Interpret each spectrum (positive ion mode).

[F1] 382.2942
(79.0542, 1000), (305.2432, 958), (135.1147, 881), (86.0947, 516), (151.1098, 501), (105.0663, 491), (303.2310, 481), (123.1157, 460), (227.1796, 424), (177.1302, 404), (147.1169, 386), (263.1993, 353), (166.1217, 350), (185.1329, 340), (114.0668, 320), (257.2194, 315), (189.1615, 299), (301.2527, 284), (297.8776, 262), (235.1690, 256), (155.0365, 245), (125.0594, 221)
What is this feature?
Main product ions: 303.2310 C20H31O2+, 123.1157 C9H15+, 79.0542 C6H7+. Ion formula C22H40NO4+; adduct and structure open. Some main peaks are unassigned, so the spectrum may be mixed.

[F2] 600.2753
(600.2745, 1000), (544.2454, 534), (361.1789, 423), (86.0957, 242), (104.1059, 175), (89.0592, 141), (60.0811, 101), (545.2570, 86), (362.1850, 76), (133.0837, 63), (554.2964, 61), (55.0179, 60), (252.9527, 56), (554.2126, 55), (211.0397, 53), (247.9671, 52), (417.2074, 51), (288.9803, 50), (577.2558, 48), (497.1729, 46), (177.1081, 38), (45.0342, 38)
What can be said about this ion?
Small ions: 89.0592 C4H9O2+, 86.0957 C5H12N+, 60.0811 C3H10N+, 55.0179 C3H3O+, 45.0342 C2H5O+. Possible markers: 89.0592 (polyethylene glycol unit), 86.0957 (leucine or isoleucine immonium).

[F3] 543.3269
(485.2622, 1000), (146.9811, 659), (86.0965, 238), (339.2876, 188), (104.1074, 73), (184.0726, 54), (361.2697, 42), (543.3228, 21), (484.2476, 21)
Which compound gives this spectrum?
Small ions: 104.1074 C5H14NO+, 86.0965 C5H12N+.

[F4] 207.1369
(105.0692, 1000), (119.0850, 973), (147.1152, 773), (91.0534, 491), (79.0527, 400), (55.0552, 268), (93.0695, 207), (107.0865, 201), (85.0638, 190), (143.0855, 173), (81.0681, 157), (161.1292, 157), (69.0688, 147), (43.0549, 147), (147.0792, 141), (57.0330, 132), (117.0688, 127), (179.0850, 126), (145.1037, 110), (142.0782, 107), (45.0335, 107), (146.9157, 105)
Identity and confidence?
Best ion formula, uncertain: C13H19O2+. This spectrum alone may not be enough to confirm it. Confidence 0.72.

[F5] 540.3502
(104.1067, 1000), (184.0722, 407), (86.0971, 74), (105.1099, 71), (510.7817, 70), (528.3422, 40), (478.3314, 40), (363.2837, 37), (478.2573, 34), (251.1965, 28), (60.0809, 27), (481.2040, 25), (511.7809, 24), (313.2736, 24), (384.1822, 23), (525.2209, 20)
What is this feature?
Small ions: 104.1067 C5H14NO+, 86.0971 C5H12N+. Possible markers: 104.1067 (choline).

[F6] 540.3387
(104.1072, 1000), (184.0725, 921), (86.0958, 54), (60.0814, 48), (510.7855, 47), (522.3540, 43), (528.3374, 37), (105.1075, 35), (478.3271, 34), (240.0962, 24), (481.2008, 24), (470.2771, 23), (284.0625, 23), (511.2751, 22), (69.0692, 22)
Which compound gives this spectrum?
Small ions: 104.1072 C5H14NO+, 86.0958 C5H12N+. Possible markers: 104.1072 (choline).

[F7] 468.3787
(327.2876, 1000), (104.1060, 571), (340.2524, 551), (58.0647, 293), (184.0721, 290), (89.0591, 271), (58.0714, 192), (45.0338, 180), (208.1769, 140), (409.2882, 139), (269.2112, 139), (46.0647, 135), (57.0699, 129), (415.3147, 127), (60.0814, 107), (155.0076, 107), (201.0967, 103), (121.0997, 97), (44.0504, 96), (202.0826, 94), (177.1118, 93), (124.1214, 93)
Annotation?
Small ions: 89.0591 C4H9O2+, 58.0647 C3H8N+, 57.0699 C4H9+, 46.0647 C2H8N+, 45.0338 C2H5O+. Possible markers: 89.0591 (polyethylene glycol unit).

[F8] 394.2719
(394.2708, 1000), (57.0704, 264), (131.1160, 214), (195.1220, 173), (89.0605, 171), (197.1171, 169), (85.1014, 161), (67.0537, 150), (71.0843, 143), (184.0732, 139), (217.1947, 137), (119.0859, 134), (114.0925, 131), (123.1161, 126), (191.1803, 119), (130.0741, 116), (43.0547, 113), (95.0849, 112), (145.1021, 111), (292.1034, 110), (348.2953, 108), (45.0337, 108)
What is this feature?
Small ions: 123.1161 C9H15+, 119.0859 C9H11+, 85.1014 C6H13+, 67.0537 C5H7+, 57.0704 C4H9+.

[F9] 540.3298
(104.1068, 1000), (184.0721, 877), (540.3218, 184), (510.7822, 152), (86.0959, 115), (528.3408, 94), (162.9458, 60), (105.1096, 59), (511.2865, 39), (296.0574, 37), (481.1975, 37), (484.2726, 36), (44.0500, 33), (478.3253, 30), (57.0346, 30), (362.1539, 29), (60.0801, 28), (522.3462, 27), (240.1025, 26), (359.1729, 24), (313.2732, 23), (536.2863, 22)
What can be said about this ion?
Formula candidates: C32H46NO6+ 0.39. Small ions: 104.1068 C5H14NO+, 86.0959 C5H12N+. Possible markers: 104.1068 (choline).

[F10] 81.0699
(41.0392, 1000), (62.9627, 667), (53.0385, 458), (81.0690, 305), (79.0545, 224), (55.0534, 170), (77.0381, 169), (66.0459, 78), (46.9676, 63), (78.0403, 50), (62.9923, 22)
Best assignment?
Fragment formulas: 53.0385 C4H5+, 41.0392 C3H5+. Best ion formula, uncertain: C6H9+. Confidence 0.73.

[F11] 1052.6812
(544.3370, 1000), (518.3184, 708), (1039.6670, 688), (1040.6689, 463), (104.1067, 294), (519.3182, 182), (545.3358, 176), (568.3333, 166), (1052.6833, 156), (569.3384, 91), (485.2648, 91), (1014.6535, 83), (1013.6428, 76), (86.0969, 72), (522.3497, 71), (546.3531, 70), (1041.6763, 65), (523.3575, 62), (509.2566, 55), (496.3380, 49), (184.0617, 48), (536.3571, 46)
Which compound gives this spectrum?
Small ions: 104.1067 C5H14NO+, 86.0969 C5H12N+. Possible markers: 104.1067 (choline).

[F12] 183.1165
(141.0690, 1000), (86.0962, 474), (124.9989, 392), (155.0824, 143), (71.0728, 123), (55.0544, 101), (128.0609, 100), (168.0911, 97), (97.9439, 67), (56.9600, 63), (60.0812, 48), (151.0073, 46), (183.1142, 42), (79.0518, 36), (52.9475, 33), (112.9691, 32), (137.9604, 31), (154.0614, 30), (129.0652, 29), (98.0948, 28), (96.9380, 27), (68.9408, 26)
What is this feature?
Neutral losses: C3H6 to 141.0690. Small ions: 141.0690 C11H9+, 55.0544 C4H7+.

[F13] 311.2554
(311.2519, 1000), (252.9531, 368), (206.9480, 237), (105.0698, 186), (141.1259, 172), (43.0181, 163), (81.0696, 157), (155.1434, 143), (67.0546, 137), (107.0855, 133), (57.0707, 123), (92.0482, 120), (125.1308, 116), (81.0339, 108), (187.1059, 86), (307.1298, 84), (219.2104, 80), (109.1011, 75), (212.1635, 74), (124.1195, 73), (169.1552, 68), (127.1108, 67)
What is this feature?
Small ions: 107.0855 C8H11+, 105.0698 C8H9+, 81.0696 C6H9+, 67.0546 C5H7+, 43.0181 C2H3O+.

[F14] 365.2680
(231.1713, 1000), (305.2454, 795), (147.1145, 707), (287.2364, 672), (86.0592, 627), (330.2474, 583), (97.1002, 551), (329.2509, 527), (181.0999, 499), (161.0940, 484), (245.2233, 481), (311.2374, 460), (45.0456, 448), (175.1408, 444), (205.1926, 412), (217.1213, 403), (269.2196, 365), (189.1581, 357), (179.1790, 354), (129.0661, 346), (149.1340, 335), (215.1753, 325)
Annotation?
Best ion formula, uncertain: C22H37O4+. Some main peaks are unassigned, so the spectrum may be mixed.

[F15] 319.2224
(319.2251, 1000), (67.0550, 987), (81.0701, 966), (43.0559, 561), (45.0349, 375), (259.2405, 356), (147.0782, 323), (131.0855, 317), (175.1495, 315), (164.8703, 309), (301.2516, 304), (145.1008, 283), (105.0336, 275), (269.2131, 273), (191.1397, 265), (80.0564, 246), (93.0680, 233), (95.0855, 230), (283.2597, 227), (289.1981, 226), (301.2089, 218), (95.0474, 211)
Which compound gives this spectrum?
Small ions: 95.0855 C7H11+, 81.0701 C6H9+, 67.0550 C5H7+.

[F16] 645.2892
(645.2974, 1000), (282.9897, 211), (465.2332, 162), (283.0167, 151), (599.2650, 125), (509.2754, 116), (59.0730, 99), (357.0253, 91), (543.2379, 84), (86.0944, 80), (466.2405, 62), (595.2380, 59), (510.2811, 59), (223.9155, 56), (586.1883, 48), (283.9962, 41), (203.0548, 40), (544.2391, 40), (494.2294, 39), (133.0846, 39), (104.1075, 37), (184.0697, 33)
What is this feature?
Small ions: 104.1075 C5H14NO+. Possible markers: 104.1075 (choline).

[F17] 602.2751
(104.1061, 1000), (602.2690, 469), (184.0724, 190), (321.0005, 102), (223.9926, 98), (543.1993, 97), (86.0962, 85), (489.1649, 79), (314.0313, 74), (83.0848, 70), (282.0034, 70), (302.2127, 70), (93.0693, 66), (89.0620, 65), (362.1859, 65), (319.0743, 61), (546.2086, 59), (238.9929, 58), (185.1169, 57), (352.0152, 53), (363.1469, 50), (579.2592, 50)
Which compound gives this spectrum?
Small ions: 104.1061 C5H14NO+, 93.0693 C7H9+, 86.0962 C5H12N+, 83.0848 C6H11+. Possible markers: 104.1061 (choline).

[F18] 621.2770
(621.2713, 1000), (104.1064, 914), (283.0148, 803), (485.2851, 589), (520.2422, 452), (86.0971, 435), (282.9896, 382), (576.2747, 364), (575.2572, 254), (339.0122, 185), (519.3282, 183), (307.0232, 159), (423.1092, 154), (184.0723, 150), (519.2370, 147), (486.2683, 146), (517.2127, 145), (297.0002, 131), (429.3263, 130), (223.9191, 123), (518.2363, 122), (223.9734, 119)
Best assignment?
Small ions: 104.1064 C5H14NO+, 86.0971 C5H12N+. Possible markers: 104.1064 (choline).

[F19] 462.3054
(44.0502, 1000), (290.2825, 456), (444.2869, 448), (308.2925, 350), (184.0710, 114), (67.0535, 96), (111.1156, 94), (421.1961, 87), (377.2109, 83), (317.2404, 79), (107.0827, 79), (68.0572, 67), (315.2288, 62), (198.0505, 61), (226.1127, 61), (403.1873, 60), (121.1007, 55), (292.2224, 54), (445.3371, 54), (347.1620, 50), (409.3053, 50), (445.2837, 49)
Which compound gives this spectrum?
Small ions: 121.1007 C9H13+, 67.0535 C5H7+, 44.0502 C2H6N+.

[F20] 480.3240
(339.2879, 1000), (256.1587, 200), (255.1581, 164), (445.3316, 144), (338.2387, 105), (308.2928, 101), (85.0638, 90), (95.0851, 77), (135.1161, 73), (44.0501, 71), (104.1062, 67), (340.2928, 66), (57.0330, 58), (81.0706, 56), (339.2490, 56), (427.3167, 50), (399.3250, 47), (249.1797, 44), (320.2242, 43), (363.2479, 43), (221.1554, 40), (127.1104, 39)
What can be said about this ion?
Small ions: 135.1161 C10H15+, 104.1062 C5H14NO+, 95.0851 C7H11+, 57.0330 C3H5O+, 44.0501 C2H6N+.

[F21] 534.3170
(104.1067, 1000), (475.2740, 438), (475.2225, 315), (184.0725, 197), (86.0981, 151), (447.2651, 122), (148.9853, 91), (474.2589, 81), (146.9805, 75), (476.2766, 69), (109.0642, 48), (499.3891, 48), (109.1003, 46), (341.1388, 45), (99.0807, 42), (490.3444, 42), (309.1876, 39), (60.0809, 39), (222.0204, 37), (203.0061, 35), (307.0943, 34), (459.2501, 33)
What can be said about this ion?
Best ion formula, uncertain: C26H49NO8P+. Class: Glycerophospholipids. Confidence 0.81.

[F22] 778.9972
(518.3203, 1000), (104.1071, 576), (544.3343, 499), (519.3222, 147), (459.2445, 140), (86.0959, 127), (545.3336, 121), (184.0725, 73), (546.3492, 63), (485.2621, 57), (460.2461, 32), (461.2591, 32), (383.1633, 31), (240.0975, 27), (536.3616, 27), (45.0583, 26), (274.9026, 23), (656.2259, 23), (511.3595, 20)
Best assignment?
Small ions: 104.1071 C5H14NO+, 86.0959 C5H12N+. Possible markers: 104.1071 (choline).

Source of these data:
Organism or sample type: Homo sapiens
Acquired on: 6545 Q-TOF LC/MS
Study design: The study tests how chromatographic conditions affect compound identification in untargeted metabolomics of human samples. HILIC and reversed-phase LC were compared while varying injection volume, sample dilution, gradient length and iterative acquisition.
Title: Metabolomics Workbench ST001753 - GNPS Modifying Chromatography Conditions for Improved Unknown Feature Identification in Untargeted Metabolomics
Tags: GNPS
Repository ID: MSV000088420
